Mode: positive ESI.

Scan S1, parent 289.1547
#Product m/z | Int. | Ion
93.0703 | 2 | 
138.0764 | 6 | 
139.0793 | 4 | 
168.0868 | 2 | 
169.0893 | 2 | 
193.0871 | 2 | 
197.1152 | 4 | 
214.1111 | 3 | 
228.1596 | 2 | 
229.1356 | 8 | 
257.1288 | 100 | C15H17N2O2+ loss of CH4O
271.1130 | 6 | 
271.1436 | 2 | 
289.1565 | 44 | C16H21N2O3+ (precursor)
ID: Tentatively COC(=O)c1ccc(C)cc1C1=NC(C)(C(C)C)C(=O)N1 (C16H20N2O3, [M+H]+). It comes off at 219 s.
Structure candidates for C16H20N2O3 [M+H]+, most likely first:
- COC(=O)c1ccc(C)cc1C1=NC(C)(C(C)C)C(=O)N1: 60%
- Imazamethabenz methyl (meta), COC(=O)c1cc(C)ccc1C1=NC(C)(C(C)C)C(=O)N1: 16%
- Rollipyrrole, C=CC1=C(C)C(=O)NC1(C=C1NC(=O)C(CC)=C1C)OC: 6%
- CCC1=C(C)C(=O)NC1=Cc1[nH]c(C)c(C(=O)OC)c1C: 4%
- none of these: 14%

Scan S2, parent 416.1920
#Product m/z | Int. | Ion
103.0391 | 81 | C4H7O3+
289.1071 | 29 | C16H17O5+
317.1021 | 49 | C17H17O6+ loss of C2H13NO3
317.1387 | 35 | C18H21O5+ loss of CH9NO4
318.2792 | 71 | 
335.1129 | 56 | C17H19O7+ loss of C2H11NO2
335.1493 | 25 | C18H23O6+ loss of CH7NO3
345.1337 | 37 | C19H21O6+ loss of H9NO3
353.1232 | 46 | C17H21O8+ loss of C2H9NO
363.1076 | 73 | 
363.1449 | 43 | C19H23O7+ loss of 2 H2O + NH3
381.1176 | 100 | 
381.1566 | 37 | 
399.1256 | 34 | 
ID: Likely formula C19H26O9 ([M+NH4]+, ion C19H30NO9+). It comes off at 229 s.

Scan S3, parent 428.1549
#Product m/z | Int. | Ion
301.1068 | 35 | C17H17O5+
319.1176 | 24 | C17H19O6+
329.1020 | 34 | C18H17O6+ loss of CH9NO4
329.1386 | 30 | 
347.1122 | 66 | C18H19O7+ loss of CH7NO3
347.1520 | 30 | 
357.1338 | 29 | 
365.1237 | 46 | C18H21O8+ loss of CH5NO2
375.1060 | 59 | 
375.1452 | 56 | 
393.1183 | 100 | C19H21O9+ loss of H2O + NH3
393.1582 | 56 | 
411.1241 | 63 | 
411.1718 | 22 | 
ID: Likely formula C19H22O10 ([M+NH4]+, ion C19H26NO10+). It comes off at 219 s.

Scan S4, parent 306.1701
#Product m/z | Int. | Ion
96.0809 | 10 | C6H10N+
225.0761 | 5 | 
228.1386 | 5 | C15H18NO+ loss of C2H6O3
253.1071 | 4 | 
256.1344 | 8 | C16H18NO2+ loss of CH6O2
260.1654 | 5 | C16H22NO2+ loss of CH2O2
262.1802 | 6 | C16H24NO2+ loss of CO2
271.0811 | 4 | 
271.1175 | 5 | 
274.1080 | 4 | 
274.1441 | 13 | C16H20NO3+ loss of CH4O
288.1245 | 6 | 
288.1602 | 13 | C17H22NO3+ loss of H2O
306.1705 | 100 | C17H24NO4+ (precursor)
ID: Likely formula C17H23NO4 ([M+H]+, ion C17H24NO4+). It comes off at 223 s.

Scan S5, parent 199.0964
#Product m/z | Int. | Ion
93.0700 | 52 | C7H9+
95.0492 | 53 | C6H7O+
97.0649 | 24 | C6H9O+
111.0442 | 64 | C6H7O2+ loss of C4H8O2
111.0804 | 17 | C7H11O+ loss of C3H4O3
121.0650 | 24 | C8H9O+ loss of C2H6O3
123.0442 | 57 | C7H7O2+ loss of C3H8O2
125.0599 | 19 | C7H9O2+ loss of C3H6O2
135.0806 | 40 | C9H11O+ loss of CH2O2 + H2O
139.0755 | 47 | C8H11O2+ loss of C2H4O2
153.0912 | 15 | C9H13O2+ loss of CH2O2
154.1228 | 100 | 
163.0754 | 31 | C10H11O2+ loss of 2 H2O
181.0861 | 38 | C10H13O3+ loss of H2O
ID: Ion formula C10H15O4+; adduct and structure open. It comes off at 217 s.

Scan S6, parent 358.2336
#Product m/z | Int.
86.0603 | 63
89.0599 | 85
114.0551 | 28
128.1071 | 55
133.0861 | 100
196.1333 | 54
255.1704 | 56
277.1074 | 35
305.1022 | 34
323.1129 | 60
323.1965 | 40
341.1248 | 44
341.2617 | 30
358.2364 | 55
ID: Neutral losses: H2O + NH3 to 323.1965. Ranked ion formulas (unconfirmed): C17H32N3O5+, score 0.91. Top candidate: [M+H]+ of C17H31N3O5. If C17H32N3O5+: assigned ions: 323.1965 C17H27N2O4+, 255.1704 C13H23N2O3+, 196.1333 C11H18NO2+, 128.1071 C7H14NO+, 114.0551 C5H8NO2+, 86.0603 C4H8NO+. It comes off at 226 s.

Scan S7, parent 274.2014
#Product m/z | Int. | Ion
95.0493 | 47 | C6H7O+
99.0441 | 25 | C5H7O2+
109.0650 | 14 | C7H9O+
135.0805 | 8 | C9H11O+
151.1120 | 15 | 
153.0912 | 100 | 
169.1227 | 22 | C10H17O2+
193.0863 | 8 | 
193.1226 | 9 | C12H17O2+ loss of C2H11NO2
211.1331 | 85 | C12H19O3+ loss of C2H9NO
229.1433 | 12 | C12H21O4+ loss of C2H7N
239.0918 | 11 | 
257.1021 | 7 | 
274.2016 | 7 | C14H28NO4+ (precursor)
ID: Ion formula C14H28NO4+; adduct and structure open. A better scan would help confirm this. It comes off at 222 s.

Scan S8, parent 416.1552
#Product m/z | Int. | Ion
210.1491 | 100 | C12H20NO2+
227.1759 | 28 | 
317.1024 | 45 | C17H17O6+ loss of CH9NO4
317.1389 | 27 | 
335.1130 | 49 | C17H19O7+ loss of CH7NO3
337.2126 | 43 | 
345.1315 | 26 | 
353.1244 | 32 | C17H21O8+ loss of CH5NO2
354.2398 | 54 | 
363.1073 | 54 | C18H19O8+ loss of 2 H2O + NH3
363.1456 | 33 | 
371.2662 | 70 | 
381.1167 | 76 | 
399.1266 | 31 | 
ID: Ion formula C18H26NO10+; adduct and structure open. A better scan would help confirm this. It comes off at 212 s.

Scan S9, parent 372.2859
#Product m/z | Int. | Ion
100.1122 | 45 | C6H14N+
114.0915 | 20 | C6H12NO+
128.0707 | 9 | C6H10NO2+
182.1542 | 15 | C11H20NO+
209.1650 | 16 | C12H21N2O+
210.1491 | 56 | C12H20NO2+
224.1285 | 9 | 
227.1756 | 12 | C12H23N2O2+
228.1597 | 15 | C12H22NO3+
337.1288 | 11 | 
337.2119 | 21 | 
354.2394 | 9 | 
355.2242 | 10 | 
372.2869 | 100 | C19H38N3O4+ (precursor)
ID: Best ion formula, uncertain: C19H38N3O4+. It comes off at 247 s.

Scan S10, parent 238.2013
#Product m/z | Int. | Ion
82.0651 | 6 | 
83.0732 | 24 | 
99.0802 | 4 | 
111.0680 | 100 | 
115.0750 | 7 | C6H11O2+
117.0911 | 97 | C6H13O2+
135.1017 | 18 | C6H15O3+
156.0732 | 8 | 
175.1322 | 4 | 
178.0859 | 5 | 
192.1008 | 8 | 
193.1437 | 93 | C9H21O4+ loss of C2H7N
220.0959 | 8 | 
220.1327 | 7 | 
ID: Best ion formula, uncertain: C11H28NO4+. A better scan would help confirm this. It comes off at 217 s.

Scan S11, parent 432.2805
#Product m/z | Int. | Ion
87.0442 | 6 | C4H7O2+
89.0599 | 100 | C4H9O2+
107.0705 | 1 | 
131.0704 | 2 | 
133.0860 | 71 | C6H13O3+
177.1123 | 19 | C8H17O4+
221.1384 | 3 | 
239.1493 | 2 | 
283.1752 | 2 | 
327.2017 | 2 | 
351.1071 | 1 | 
371.2276 | 2 | 
379.1430 | 1 | 
415.2542 | 22 | C18H39O10+ loss of NH3
ID: Likely Nonaethylene glycol, OCCOCCOCCOCCOCCOCCOCCOCCOCCO (C18H38O10, [M+NH4]+). Likely class: Organooxygen compounds. It comes off at 235 s.
Structure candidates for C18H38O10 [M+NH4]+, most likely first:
- Nonaethylene glycol, OCCOCCOCCOCCOCCOCCOCCOCCOCCO: 88%
- none of these: 12%

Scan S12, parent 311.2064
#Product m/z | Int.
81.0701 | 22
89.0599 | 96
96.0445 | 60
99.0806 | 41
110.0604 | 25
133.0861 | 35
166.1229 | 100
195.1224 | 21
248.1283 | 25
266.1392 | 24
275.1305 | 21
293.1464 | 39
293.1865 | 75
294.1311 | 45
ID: Likely formula C14H30O7 ([M+H]+, ion C14H31O7+). It comes off at 237 s.

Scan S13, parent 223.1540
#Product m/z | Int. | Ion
89.0599 | 100 | C4H9O2+
107.0703 | 1 | 
117.0911 | 88 | C6H13O2+
133.0860 | 32 | C6H13O3+ loss of C4H10O2
135.1016 | 2 | 
149.0232 | 1 | 
161.1173 | 3 | 
177.1126 | 3 | 
179.1280 | 4 | 
223.1550 | 13 | C10H23O5+ (precursor)
ID: Tentatively 3,6,9,12-Tetraoxatetradecan-1-ol, CCOCCOCCOCCOCCO (C10H22O5, [M+H]+). Likely class: Organooxygen compounds. It comes off at 216 s.
Structure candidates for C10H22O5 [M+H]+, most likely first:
- 3,6,9,12-Tetraoxatetradecan-1-ol, CCOCCOCCOCCOCCO: 56%
- none of these: 44%

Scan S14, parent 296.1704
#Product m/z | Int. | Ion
83.0493 | 3 | 
89.0598 | 12 | C4H9O2+
101.0598 | 6 | C5H9O2+
111.0442 | 11 | C6H7O2+
129.0551 | 5 | C6H9O3+
151.0966 | 23 | C6H15O4+
155.0704 | 38 | C8H11O3+
173.0810 | 100 | 
217.1073 | 3 | 
236.1648 | 3 | 
261.1338 | 64 | C12H21O6+ loss of H2O + NH3
278.1032 | 4 | 
278.1395 | 7 | 
279.1256 | 3 | 
ID: Ion formula C12H26NO7+; adduct and structure open. It comes off at 242 s.

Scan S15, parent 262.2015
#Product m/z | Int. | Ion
85.0650 | 55 | C5H9O+
95.0858 | 5 | C7H11+
107.0857 | 12 | C8H11+
109.0649 | 12 | C7H9O+
110.0963 | 9 | 
121.1016 | 8 | C9H13+
123.0805 | 6 | C8H11O+
125.0963 | 8 | C8H13O+
149.0964 | 12 | C10H13O+
167.1069 | 100 | C10H15O2+ loss of C3H13NO2
185.1175 | 28 | C10H17O3+ loss of C3H11NO
199.1332 | 6 | C11H19O3+ loss of C2H9NO
227.0925 | 8 | 
227.1276 | 7 | 
ID: Likely formula C13H24O4 ([M+NH4]+, ion C13H28NO4+). It comes off at 250 s.

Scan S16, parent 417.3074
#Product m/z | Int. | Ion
99.0442 | 6 | C5H7O2+
100.1122 | 10 | C6H14N+
111.0441 | 5 | C6H7O2+
128.0708 | 11 | C6H10NO2+
182.1541 | 19 | C11H20NO+
210.1491 | 100 | C12H20NO2+
227.1756 | 11 | C12H23N2O2+
228.1599 | 20 | C12H22NO3+
245.1863 | 10 | C12H25N2O3+
336.2280 | 5 | C18H30N3O3+ loss of C2H11NO2
337.2125 | 42 | 
354.2392 | 25 | C18H32N3O4+ loss of C2H9NO
355.2231 | 27 | 
372.2498 | 58 | C18H34N3O5+ loss of C2H7N
ID: Best ion formula, uncertain: C20H41N4O5+. A better scan would help confirm this. It comes off at 241 s.

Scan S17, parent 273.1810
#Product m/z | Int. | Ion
83.0494 | 4 | C5H7O+
96.0809 | 6 | C6H10N+
97.0647 | 5 | C6H9O+
111.0441 | 10 | C6H7O2+
114.0915 | 100 | C6H12NO+
115.0755 | 6 | C6H11O2+
129.0546 | 3 | 
131.1180 | 5 | C6H15N2O+
143.0705 | 4 | 
161.0810 | 3 | 
206.1178 | 4 | 
224.1286 | 8 | C12H18NO3+ loss of CH7NO
241.1550 | 22 | C12H21N2O3+ loss of CH4O
273.1803 | 9 | C13H25N2O4+ (precursor)
ID: Likely formula C13H24N2O4 ([M+H]+, ion C13H25N2O4+). Likely class: Fatty Acyls. It comes off at 243 s.
Structure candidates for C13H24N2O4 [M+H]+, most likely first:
- NC(=O)CCCCCNC(=O)CCCCCC(=O)O (in silico): 7%
- COC(=O)CCCCC(=O)NCCCCCC(N)=O (in silico): 5%
- none of these: 88%

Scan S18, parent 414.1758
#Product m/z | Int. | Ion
287.1281 | 41 | C17H19O4+
315.0863 | 39 | C17H15O6+ loss of C2H13NO3
315.1229 | 59 | C18H19O5+ loss of CH9NO4
333.0972 | 64 | C17H17O7+ loss of C2H11NO2
333.1340 | 75 | C18H21O6+ loss of CH7NO3
343.1182 | 39 | C19H19O6+ loss of H9NO3
351.1051 | 44 | 
361.0913 | 51 | 
361.1287 | 84 | C19H21O7+ loss of 2 H2O + NH3
379.1021 | 93 | 
379.1407 | 100 | 
397.1135 | 51 | 
397.1596 | 48 | 
414.1781 | 35 | C19H28NO9+ (precursor)
ID: Likely formula C19H24O9 ([M+NH4]+, ion C19H28NO9+). It comes off at 210 s.

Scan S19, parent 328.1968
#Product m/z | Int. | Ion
87.0443 | 4 | C4H7O2+
89.0599 | 26 | C4H9O2+
117.0548 | 100 | C5H9O3+
133.0861 | 17 | C6H13O3+
161.0812 | 7 | C7H13O4+
177.1121 | 5 | C8H17O4+
247.0970 | 4 | 
265.1057 | 5 | 
275.1284 | 4 | 
293.1027 | 8 | 
293.1392 | 5 | 
310.1300 | 6 | 
311.1145 | 7 | 
311.1727 | 16 | 
ID: Tentatively COC(=O)COCCOCCOCCOCCOCCO or a related isomer (C13H26O8, [M+NH4]+). It comes off at 231 s.
Structure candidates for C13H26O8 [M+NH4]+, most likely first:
- COC(=O)COCCOCCOCCOCCOCCO: 24%
- none of these: 76%

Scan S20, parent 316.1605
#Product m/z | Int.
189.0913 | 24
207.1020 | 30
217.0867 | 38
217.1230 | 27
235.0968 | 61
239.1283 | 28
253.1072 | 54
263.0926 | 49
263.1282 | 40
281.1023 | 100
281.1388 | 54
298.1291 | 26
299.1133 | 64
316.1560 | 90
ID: Best ion formula, uncertain: C11H26NO9+. Another ion of the same compound would help confirm this. Much of the strong signal is not assigned to this ion. It comes off at 221 s.

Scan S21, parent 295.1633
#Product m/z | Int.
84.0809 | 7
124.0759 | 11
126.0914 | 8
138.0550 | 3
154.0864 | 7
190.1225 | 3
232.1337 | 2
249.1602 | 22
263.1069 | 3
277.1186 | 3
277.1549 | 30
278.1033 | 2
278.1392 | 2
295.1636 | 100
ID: Best ion formula, uncertain: C13H24N2NaO4+. Another ion of the same compound would help confirm this. It comes off at 238 s.

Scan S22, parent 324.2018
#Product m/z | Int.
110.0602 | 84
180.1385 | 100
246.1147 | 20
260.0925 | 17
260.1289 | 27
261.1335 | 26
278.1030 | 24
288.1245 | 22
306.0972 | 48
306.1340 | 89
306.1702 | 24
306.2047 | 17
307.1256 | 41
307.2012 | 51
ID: Ion formula C14H30NO7+; adduct and structure open. A better scan would help confirm this. It comes off at 242 s.

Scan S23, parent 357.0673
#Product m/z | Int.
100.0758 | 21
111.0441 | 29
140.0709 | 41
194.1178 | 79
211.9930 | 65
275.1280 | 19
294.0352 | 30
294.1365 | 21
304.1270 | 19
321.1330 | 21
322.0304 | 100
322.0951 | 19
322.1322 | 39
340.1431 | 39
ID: Neutral losses: H2O + NH3 to 322.0304. By mass alone: 140.0709 C7H10NO2+, 111.0441 C6H7O2+, 100.0758 C5H10NO+. Ranked ion formulas (unconfirmed): C15H18ClN2O4S+, score 0.32; C14H18N2O5PS+, score 0.18. It comes off at 230 s.

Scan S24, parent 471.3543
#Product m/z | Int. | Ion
100.1122 | 24 | C6H14N+
114.0914 | 3 | C6H12NO+
182.1544 | 4 | C11H20NO+
209.1651 | 13 | C12H21N2O+
210.1492 | 18 | C12H20NO2+
227.1757 | 5 | C12H23N2O2+
228.1598 | 5 | C12H22NO3+
245.1864 | 5 | C12H25N2O3+
337.2125 | 2 | 
343.3073 | 2 | C18H39N4O2+
358.2704 | 2 | C18H36N3O4+
435.3322 | 2 | C24H43N4O3+ loss of 2 H2O
453.3427 | 10 | C24H45N4O4+ loss of H2O
471.3548 | 100 | C24H47N4O5+ (precursor)
ID: Tentatively NCCCCCCNC(=O)CCCCC(=O)NCCCCCCNC(=O)CCCCC(=O)O or a related isomer (C24H46N4O5, [M+H]+). It comes off at 235 s.
Structure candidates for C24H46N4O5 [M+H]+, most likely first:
- NCCCCCCNC(=O)CCCCC(=O)NCCCCCCNC(=O)CCCCC(=O)O: 40%
- none of these: 60%

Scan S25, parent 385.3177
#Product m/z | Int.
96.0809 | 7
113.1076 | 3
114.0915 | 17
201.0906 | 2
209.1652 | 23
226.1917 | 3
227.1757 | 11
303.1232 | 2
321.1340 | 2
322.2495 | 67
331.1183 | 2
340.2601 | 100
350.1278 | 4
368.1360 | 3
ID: Neutral losses: C2H7N to 340.2601. By mass alone: 114.0915 C6H12NO+, 96.0809 C6H10N+. Ranked ion formulas (unconfirmed): C20H41N4O3+, score 0.43. It comes off at 226 s.

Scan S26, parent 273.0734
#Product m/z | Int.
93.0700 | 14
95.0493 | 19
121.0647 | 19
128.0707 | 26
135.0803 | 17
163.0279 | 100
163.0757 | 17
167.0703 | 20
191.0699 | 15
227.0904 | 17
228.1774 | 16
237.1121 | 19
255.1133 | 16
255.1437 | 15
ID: By mass alone: 135.0803 C9H11O+, 128.0707 C6H10NO2+, 121.0647 C8H9O+, 95.0493 C6H7O+, 93.0700 C7H9+. It comes off at 217 s.

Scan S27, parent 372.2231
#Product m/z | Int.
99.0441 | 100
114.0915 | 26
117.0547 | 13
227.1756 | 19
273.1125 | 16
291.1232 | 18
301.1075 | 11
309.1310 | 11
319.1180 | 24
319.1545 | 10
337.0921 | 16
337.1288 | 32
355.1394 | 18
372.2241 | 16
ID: Ion formula C15H34NO9+; adduct and structure open. A better scan would help confirm this. Much of the strong signal is not assigned to this ion. It comes off at 225 s.

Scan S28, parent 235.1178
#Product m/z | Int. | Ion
83.0493 | 14 | C5H7O+
85.0650 | 2 | 
89.0598 | 8 | C4H9O2+
101.0598 | 32 | C5H9O2+
107.0703 | 4 | 
111.0442 | 54 | C6H7O2+
127.0754 | 2 | 
129.0547 | 27 | C6H9O3+
140.0788 | 2 | 
147.0654 | 9 | C6H11O4+ loss of C4H8O2
155.0704 | 55 | C8H11O3+ loss of C2H8O3
173.0810 | 100 | C8H13O4+ loss of C2H6O2
199.0968 | 6 | C10H15O4+ loss of 2 H2O
217.1073 | 56 | C10H17O5+ loss of H2O
ID: Tentatively 6-[2-(2-hydroxyethoxy)ethoxy]-6-oxohexanoic acid, O=C(O)CCCCC(=O)OCCOCCO (C10H18O6, [M+H]+). Likely class: Hydroxy acids and derivatives. It comes off at 222 s.
Structure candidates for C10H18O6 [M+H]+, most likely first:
- 6-[2-(2-hydroxyethoxy)ethoxy]-6-oxohexanoic acid, O=C(O)CCCCC(=O)OCCOCCO: 53%
- bis(2-hydroxyethyl) hexanedioate, O=C(CCCCC(=O)OCCO)OCCO: 18%
- none of these: 29%

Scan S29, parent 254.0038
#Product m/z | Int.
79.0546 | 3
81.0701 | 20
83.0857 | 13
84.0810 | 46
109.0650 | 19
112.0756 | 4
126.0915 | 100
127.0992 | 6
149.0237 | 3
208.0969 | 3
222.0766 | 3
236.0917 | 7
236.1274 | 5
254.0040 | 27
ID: Unknown. It comes off at 225 s.

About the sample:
Source given for the study: environmental samples
MS platform: Q Exactive
Study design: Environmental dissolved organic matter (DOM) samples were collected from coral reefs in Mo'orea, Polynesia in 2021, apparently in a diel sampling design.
Material: reef water dissolved organic matter
Setting: coral reef
Study: Moorea2021 Diel PearlJam Recharge
Tags: Coral reefs, DOM
MassIVE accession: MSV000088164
